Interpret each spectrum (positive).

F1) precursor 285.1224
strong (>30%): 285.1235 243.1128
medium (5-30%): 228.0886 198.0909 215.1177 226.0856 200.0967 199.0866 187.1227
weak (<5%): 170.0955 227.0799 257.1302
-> C16H17N2O3+; most likely C16H16N2O3 as [M+H]+. No structure assigned. RT 0.5 min.
Peak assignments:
- 285.1235: precursor
- 243.1128: C14H15N2O2+ (C2H2O lost)
- 228.0886: C13H12N2O2+•
- 227.0799: C13H11N2O2+ (C3H6O lost)
- 226.0856: C14H12NO2+ (C2H5NO lost)
- 215.1177: C13H15N2O+ (C3H2O2 lost)
- 199.0866: C12H11N2O+ (C4H6O2 lost)
- 198.0909: C13H12NO+ (C3H5NO2 lost)
- 187.1227: C12H15N2+ (C4H2O3 lost)
- 170.0955: C12H12N+

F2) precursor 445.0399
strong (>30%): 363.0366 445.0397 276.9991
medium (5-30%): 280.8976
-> Candidate ion formulas, none certain: C12H19N2O12P2+ (score 0.15, explains 61%). RT 0.4 min.

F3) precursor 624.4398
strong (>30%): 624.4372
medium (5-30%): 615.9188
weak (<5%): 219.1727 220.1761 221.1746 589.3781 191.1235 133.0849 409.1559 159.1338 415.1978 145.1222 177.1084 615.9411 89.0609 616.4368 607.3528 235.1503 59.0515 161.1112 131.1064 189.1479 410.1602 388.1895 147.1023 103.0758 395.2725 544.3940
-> Fragments with one fitting formula: 147.1023 C7H15O3+, 103.0758 C5H11O2+. RT 0.5 min.

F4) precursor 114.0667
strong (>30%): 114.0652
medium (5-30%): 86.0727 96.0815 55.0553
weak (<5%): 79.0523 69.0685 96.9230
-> The ion is C4H8N3O+. A better scan would help confirm this. RT 0.4 min.

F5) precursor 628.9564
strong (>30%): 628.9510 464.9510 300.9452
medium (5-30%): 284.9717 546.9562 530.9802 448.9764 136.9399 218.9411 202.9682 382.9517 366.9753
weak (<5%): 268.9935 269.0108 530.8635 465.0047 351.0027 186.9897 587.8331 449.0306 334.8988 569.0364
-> Reads as inorganic or metal-containing ion. RT 0.4 min.

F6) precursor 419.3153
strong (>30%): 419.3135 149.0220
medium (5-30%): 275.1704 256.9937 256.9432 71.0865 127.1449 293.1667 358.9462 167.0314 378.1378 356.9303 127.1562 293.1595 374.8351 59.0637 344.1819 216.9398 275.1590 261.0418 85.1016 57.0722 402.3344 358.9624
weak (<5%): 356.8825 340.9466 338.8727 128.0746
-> The ion is C26H43O4+. RT 0.2 min.

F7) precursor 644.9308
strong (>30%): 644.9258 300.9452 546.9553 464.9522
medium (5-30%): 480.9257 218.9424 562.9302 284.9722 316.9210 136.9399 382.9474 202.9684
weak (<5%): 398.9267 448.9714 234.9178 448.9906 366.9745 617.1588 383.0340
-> Reads as inorganic or metal-containing ion. RT 0.4 min.

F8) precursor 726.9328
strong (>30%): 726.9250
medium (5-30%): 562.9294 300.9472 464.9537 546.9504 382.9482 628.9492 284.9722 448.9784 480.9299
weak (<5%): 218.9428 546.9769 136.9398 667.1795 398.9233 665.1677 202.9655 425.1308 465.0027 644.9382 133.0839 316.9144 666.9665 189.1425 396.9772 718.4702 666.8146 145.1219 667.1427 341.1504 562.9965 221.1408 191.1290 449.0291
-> Reads as salt cluster ion (C14H24O18PNa6K2+). RT 0.5 min.

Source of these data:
Organism: Homo sapiens
Time: 12 months
Method: positive mode QTOF
Clinical group: fatty liver disease (NAFLD)
Treatment: subcutaneous leptin
Material: serum
Project: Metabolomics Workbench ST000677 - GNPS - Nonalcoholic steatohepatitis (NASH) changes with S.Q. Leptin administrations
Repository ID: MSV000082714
